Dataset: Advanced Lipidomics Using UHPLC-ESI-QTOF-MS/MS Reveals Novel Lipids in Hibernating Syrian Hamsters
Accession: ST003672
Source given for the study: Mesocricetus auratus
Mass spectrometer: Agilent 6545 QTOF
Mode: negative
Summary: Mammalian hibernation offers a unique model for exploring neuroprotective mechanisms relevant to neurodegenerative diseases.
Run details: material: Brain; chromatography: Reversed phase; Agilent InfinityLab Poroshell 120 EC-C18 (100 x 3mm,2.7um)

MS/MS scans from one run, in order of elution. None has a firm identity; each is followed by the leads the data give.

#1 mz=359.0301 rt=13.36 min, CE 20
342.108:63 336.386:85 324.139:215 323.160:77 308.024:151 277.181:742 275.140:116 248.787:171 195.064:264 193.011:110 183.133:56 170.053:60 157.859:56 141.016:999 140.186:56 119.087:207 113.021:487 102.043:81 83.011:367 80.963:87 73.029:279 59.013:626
Fragments with one fitting formula: 119.087 C9H11-, 73.029 C3H5O2-, 59.013 C2H3O2-.

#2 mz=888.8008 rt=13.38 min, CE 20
845.614:50 829.731:46[C53H97O6-] 829.676:123 815.609:27 811.792:62[C55H103O3-] 783.732:73 752.911:39 680.972:24 607.032:32 567.625:30 563.526:42 503.543:26 347.049:51 327.340:47 310.285:24 283.264:999[C18H35O2-] 282.252:48 281.248:393[C18H33O2-] 255.230:55 203.179:48 99.074:36 59.014:297[C2H3O2-]
Tentative composition C56H106NO6-. Confidence 0.84.

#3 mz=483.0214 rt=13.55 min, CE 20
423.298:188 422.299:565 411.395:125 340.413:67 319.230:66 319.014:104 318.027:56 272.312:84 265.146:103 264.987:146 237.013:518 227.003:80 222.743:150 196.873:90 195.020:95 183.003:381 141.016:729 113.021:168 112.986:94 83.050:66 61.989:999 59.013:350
Fragments with one fitting formula: 83.050 C5H7O-, 59.013 C2H3O2-.

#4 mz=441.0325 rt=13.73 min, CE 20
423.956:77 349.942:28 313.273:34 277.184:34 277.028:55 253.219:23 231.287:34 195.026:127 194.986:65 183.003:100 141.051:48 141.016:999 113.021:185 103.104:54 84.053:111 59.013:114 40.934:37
Likely magnesium adduct ion: MgC16H16NO10Cl-. Confidence 0.52.

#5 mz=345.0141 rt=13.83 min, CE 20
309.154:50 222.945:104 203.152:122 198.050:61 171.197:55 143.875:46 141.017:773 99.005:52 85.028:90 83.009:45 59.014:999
Likely salt cluster ion: C8H13O9Na4-. Confidence 0.91.

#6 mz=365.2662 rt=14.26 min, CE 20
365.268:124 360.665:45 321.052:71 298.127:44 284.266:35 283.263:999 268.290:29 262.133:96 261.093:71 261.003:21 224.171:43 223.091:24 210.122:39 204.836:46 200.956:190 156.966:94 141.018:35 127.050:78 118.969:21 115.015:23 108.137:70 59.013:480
Candidate ion formulas, none certain: C18H33N6O2- (34% of fragment height). Fragments with one fitting formula: 127.050 C5H7N2O2-, 59.013 C2H3O2-.

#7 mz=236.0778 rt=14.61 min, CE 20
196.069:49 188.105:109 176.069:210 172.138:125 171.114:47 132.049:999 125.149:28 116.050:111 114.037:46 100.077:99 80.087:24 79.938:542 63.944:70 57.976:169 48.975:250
Fragments with one fitting formula: 100.077 C5H10NO-.

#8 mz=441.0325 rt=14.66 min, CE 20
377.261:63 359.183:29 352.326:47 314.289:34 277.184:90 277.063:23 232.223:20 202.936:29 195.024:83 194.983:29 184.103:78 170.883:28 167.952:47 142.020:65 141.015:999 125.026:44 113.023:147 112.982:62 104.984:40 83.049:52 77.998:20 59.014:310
Likely magnesium adduct ion: MgC16H16NO10Cl-. Confidence 0.52.

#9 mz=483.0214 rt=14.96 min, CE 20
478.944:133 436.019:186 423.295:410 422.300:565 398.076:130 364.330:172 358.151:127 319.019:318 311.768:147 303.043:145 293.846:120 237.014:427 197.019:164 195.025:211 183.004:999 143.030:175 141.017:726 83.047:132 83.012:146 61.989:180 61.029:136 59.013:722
Fragments with one fitting formula: 61.029 C2H5O2-, 59.013 C2H3O2-.

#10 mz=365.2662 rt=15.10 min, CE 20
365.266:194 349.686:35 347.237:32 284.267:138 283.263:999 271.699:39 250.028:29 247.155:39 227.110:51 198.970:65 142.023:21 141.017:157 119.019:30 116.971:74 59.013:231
Fragments with one fitting formula: 59.013 C2H3O2-.

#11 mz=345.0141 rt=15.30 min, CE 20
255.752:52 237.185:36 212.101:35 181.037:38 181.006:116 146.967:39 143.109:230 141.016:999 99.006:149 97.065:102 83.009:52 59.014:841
Likely salt cluster ion: C8H13O9Na4-. Confidence 0.91.

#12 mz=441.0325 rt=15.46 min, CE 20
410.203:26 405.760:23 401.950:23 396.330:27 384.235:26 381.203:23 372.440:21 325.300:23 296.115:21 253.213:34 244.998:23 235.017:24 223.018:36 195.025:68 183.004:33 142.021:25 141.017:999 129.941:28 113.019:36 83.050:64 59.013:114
Likely magnesium adduct ion: MgC16H16NO10Cl-. Confidence 0.52.

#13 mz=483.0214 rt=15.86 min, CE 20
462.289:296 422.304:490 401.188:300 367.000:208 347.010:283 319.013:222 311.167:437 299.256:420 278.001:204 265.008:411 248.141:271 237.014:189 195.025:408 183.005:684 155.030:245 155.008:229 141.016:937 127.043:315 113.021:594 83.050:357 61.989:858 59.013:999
Fragments with one fitting formula: 83.050 C5H7O-, 59.013 C2H3O2-.

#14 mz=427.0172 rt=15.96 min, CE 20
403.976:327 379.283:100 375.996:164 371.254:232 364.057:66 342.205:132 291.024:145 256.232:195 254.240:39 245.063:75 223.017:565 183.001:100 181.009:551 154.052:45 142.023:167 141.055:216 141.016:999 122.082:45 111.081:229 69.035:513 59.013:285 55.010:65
Fragments with one fitting formula: 69.035 C4H5O-, 59.013 C2H3O2-.

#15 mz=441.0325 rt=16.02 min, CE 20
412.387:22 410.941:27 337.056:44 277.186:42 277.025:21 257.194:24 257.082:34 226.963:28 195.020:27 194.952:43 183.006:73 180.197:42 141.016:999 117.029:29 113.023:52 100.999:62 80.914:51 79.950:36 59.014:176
Likely magnesium adduct ion: MgC16H16NO10Cl-. Confidence 0.52.
